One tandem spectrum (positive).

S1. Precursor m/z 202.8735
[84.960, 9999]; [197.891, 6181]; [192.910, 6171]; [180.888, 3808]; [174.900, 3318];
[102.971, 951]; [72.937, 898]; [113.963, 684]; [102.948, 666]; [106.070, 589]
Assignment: Reads as inorganic or metal-containing ion. tR 735 s.

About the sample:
Organism or sample type: Mus musculus
Instrument: Q Exactive
Study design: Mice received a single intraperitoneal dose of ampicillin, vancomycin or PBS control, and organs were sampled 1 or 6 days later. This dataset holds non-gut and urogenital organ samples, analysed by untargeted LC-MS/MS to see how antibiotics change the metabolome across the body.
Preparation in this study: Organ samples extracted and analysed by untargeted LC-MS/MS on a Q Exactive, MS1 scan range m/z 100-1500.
Sex: female
Project: ABX 3D Mouse Plates 22-28
Accession: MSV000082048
